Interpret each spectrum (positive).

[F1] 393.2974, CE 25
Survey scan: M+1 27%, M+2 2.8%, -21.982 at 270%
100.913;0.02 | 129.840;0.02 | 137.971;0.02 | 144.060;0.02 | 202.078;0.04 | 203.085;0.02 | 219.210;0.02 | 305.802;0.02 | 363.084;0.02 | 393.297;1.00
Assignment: Ion formula probably C22H42NaO4+. This scan alone may not settle the call. Retention 29.9 min.

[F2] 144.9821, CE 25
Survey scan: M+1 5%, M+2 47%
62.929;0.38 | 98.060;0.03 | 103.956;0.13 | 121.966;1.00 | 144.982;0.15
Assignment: Reads as inorganic or metal-containing ion. Estimated probability 0.80. Retention 28.4 min.

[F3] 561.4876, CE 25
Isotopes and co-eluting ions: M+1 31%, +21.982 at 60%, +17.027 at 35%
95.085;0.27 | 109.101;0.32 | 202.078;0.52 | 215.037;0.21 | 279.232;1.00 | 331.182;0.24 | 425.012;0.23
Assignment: Ion formula probably C36H65O4+. Estimated probability 0.72. Retention 31.2 min.
Annotated peaks: m/z 279.232 C18H31O2+; m/z 109.101 C8H13+; m/z 95.085 C7H11+

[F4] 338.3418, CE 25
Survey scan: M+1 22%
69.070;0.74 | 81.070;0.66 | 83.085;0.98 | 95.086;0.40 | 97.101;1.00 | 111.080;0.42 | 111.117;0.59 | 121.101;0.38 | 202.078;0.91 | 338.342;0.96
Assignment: Likely formula C22H43NO ([M+H]+, ion C22H44NO+). Estimated probability 0.88. Retention 33.5 min.
Annotated peaks: m/z 338.342 C22H44NO+ precursor; m/z 121.101 C9H13+; m/z 111.117 C8H15+; m/z 111.080 C7H11O+; m/z 97.101 C7H13+; m/z 95.086 C7H11+; m/z 83.085 C6H11+; m/z 81.070 C6H9+; m/z 69.070 C5H9+

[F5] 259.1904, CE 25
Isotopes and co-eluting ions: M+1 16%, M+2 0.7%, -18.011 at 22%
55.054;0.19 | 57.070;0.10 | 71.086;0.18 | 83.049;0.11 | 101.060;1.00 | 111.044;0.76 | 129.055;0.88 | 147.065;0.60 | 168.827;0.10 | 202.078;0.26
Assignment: Likely Mono(2-ethylhexyl) adipate, CCCCC(CC)COC(=O)CCCCC(=O)O or a close isomer (C14H26O4, [M+H]+). Likely class: Fatty Acyls. Estimated probability 0.81. Retention 25.5 min.
Candidates for C14H26O4 [M+H]+, with the chance of each: Mono(2-ethylhexyl) adipate, CCCCC(CC)COC(=O)CCCCC(=O)O, p=0.20; Diisobutyl adipate, CC(C)COC(=O)CCCCC(=O)OCC(C)C, p=0.04; something else, p=0.76
Annotated peaks: m/z 147.065 C6H11O4+; m/z 129.055 C6H9O3+; m/z 111.044 C6H7O2+; m/z 101.060 C5H9O2+; m/z 83.049 C5H7O+; m/z 71.086 C5H11+; m/z 57.070 C4H9+; m/z 55.054 C4H7+

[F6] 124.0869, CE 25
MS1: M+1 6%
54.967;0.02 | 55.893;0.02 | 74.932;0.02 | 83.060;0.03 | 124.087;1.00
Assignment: The ion is C6H10N3+. Retention 31.4 min.

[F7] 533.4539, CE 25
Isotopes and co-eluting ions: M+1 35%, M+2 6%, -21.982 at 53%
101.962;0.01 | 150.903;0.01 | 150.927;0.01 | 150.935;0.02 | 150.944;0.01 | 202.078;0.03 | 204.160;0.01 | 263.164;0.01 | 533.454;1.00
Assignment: The ion is C32H62NaO4+. Another ion of the same compound would help confirm this. Retention 29.6 min.

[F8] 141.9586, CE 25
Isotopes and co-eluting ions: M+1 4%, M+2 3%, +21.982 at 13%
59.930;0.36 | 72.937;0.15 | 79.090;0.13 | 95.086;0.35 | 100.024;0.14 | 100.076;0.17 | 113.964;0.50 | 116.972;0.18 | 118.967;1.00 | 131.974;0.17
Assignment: Reads as inorganic or metal-containing ion. Estimated probability 0.80. Retention 38.2 min.

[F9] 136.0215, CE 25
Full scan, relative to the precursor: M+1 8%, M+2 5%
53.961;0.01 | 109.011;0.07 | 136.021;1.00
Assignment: The ion is C7H6NS+. This scan alone may not settle the call. Estimated probability 0.97. Retention 29.9 min.
Annotated peaks: m/z 136.021 C7H6NS+ precursor; m/z 109.011 C6H5S+ (HCN lost)

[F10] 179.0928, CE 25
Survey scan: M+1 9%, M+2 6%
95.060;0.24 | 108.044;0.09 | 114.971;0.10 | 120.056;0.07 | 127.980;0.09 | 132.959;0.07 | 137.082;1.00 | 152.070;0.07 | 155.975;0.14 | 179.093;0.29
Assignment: Ion formula probably C8H11N4O+. Estimated probability 0.66. Retention 38.0 min.
Annotated peaks: m/z 179.093 C8H11N4O+ precursor; m/z 137.082 C6H9N4+ (C2H2O lost); m/z 120.056 C6H6N3+ (C2H5NO lost); m/z 108.044 C6H6NO+ (C2H5N3 lost); m/z 95.060 C5H7N2+ (C3H4N2O lost)

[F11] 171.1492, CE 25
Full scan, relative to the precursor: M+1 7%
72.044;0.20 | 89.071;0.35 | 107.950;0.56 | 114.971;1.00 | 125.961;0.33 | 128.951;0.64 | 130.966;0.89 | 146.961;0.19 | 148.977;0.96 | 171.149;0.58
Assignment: Ion formula probably C9H19N2O+. Some main peaks are unassigned, so the spectrum may be mixed. Retention 38.9 min.

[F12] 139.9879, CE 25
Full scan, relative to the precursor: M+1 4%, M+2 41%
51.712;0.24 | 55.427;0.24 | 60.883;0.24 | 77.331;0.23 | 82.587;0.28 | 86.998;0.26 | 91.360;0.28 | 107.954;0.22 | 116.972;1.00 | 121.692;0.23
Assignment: Reads as inorganic or metal-containing ion. This scan alone may not settle the call. Estimated probability 0.78. Retention 27.7 min.

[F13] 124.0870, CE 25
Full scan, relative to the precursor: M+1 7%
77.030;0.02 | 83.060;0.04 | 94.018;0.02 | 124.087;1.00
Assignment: The ion is C6H10N3+. Retention 30.0 min.

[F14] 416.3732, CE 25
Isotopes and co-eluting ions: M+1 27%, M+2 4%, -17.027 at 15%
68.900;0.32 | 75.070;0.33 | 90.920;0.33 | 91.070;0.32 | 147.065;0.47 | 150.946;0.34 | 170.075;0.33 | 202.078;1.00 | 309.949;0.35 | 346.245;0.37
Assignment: Ion formula probably C24H50NO4+. Some main peaks are unassigned, so the spectrum may be mixed. Retention 38.9 min.

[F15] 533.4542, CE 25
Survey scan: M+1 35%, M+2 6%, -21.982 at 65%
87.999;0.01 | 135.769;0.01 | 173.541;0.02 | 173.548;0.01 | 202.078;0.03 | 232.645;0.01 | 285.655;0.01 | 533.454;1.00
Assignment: The ion is C32H62NaO4+. Another ion of the same compound would help confirm this. Retention 32.0 min.

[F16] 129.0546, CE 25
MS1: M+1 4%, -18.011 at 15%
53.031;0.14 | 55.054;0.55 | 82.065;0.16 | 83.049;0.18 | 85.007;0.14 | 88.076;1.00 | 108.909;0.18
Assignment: The ion is C6H9O3+. This scan alone may not settle the call. Some main peaks are unassigned, so the spectrum may be mixed. Retention 25.3 min.

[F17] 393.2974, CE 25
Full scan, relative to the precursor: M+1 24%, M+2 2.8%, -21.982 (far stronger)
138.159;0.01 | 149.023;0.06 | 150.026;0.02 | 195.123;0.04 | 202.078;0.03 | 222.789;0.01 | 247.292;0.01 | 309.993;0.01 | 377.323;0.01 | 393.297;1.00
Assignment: Ion formula probably C22H42NaO4+. This scan alone may not settle the call. Retention 27.0 min.

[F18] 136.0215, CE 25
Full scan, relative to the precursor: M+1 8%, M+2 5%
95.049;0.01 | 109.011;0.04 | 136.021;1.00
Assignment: The ion is C7H6NS+. Estimated probability 1.00. Retention 29.1 min.
Annotated peaks: m/z 136.021 C7H6NS+ precursor; m/z 109.011 C6H5S+ (HCN lost)

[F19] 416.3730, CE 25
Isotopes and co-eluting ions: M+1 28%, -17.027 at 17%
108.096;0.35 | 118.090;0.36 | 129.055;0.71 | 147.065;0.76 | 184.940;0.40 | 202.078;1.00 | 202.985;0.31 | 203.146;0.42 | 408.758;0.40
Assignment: Ion formula probably C24H50NO4+. Retention 36.7 min.

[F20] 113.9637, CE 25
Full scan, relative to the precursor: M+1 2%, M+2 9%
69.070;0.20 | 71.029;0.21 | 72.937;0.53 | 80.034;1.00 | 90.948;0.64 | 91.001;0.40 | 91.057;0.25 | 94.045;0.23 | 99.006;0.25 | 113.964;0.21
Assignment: Reads as iron adduct ion (FeC2H4NO+). This scan alone may not settle the call. Estimated probability 0.95. Retention 35.8 min.

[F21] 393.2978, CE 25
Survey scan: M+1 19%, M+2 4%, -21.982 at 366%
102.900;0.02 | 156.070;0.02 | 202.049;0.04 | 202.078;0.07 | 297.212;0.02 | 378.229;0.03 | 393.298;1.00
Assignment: Ion formula probably C22H42NaO4+. This scan alone may not settle the call. Retention 32.0 min.

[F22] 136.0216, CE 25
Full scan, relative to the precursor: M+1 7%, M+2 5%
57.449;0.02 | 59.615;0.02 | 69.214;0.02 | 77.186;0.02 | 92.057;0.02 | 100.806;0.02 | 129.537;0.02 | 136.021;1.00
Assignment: The ion is C7H6NS+. This scan alone may not settle the call. Retention 34.1 min.

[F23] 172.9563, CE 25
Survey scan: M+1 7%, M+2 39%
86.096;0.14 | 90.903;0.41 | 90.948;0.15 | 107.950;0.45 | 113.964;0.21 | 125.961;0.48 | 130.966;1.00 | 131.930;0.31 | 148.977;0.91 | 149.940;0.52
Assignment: Reads as inorganic or metal-containing ion. Estimated probability 0.80. Retention 37.2 min.

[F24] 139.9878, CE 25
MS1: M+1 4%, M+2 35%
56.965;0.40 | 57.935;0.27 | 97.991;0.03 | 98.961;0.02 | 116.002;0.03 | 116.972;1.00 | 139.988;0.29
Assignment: Reads as inorganic or metal-containing ion. Estimated probability 0.80. Retention 35.0 min.

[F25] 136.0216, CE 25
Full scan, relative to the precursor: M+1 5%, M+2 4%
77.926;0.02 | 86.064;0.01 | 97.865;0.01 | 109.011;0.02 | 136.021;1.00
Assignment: Ion formula probably C7H6NS+. Retention 34.9 min.

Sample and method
Organism or sample type: Homo sapiens
Instrument: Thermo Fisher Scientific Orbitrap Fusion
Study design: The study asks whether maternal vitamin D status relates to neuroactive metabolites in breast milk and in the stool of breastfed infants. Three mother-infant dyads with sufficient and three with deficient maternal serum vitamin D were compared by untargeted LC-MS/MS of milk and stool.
Sample: extract: methanol; material: infant stool; clinical group: maternal vitamin D deficient (25-D <20 ng/mL); sample source: Infant Stool MS Ionization; chromatography: Reversed phase; Phenomenex Luna C18 (100 mm x 1 mm, 3-micron, 100 angstrom Pore)
Project: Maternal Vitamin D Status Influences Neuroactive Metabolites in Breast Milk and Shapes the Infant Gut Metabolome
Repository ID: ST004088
